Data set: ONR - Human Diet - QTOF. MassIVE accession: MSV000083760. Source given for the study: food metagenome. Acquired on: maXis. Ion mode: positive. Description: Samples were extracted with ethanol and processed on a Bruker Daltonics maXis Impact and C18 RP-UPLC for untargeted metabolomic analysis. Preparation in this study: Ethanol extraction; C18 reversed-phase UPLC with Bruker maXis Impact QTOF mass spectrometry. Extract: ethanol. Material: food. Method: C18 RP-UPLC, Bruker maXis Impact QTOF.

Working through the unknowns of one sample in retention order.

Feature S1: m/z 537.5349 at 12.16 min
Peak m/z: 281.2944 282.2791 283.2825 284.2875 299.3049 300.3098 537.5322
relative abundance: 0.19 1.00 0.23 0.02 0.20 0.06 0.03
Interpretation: Tentatively N-[2-(hexadecanoylamino)ethyl]hexadecanamide, CCCCCCCCCCCCCCCC(=O)NCCNC(=O)CCCCCCCCCCCCCCC or a related isomer (C34H68N2O2, [M+H]+).
Ranked candidates for C34H68N2O2 [M+H]+: N-[2-(hexadecanoylamino)ethyl]hexadecanamide, CCCCCCCCCCCCCCCC(=O)NCCNC(=O)CCCCCCCCCCCCCCC: 68%; something else: 32%
Annotated peaks: 281.2944 = C18H37N2+; 282.2791 = C18H36NO+; 299.3049 = C18H39N2O+; 537.5322 = C34H69N2O2+ (precursor)

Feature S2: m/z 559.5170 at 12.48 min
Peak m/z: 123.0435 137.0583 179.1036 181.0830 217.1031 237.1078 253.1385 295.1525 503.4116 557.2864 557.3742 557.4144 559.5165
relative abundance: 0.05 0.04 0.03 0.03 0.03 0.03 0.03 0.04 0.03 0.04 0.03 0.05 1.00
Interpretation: Ion formula probably C36H67N2O2+. A better scan would help confirm this.

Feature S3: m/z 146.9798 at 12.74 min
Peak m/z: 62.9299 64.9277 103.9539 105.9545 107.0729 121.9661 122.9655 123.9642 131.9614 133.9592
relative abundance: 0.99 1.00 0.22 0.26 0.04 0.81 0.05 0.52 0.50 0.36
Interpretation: Reads as inorganic or metal-containing ion.

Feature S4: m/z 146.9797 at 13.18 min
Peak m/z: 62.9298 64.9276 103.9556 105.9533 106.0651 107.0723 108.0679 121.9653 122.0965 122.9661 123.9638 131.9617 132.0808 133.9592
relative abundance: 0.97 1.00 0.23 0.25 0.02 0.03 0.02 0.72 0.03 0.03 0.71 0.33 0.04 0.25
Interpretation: Reads as inorganic or metal-containing ion.

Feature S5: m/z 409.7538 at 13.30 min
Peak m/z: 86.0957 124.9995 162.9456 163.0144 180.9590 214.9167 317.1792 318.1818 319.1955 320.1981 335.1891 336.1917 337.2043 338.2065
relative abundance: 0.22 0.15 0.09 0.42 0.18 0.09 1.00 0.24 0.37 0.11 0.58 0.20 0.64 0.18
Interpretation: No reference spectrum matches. Formula: undetermined. By mass alone: 86.0957 C5H12N+.

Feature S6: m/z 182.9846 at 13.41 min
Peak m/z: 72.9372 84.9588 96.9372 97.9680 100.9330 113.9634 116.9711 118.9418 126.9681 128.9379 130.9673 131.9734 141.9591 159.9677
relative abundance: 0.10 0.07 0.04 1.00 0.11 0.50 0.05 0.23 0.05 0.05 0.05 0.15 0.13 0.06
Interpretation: Reads as inorganic or metal-containing ion.
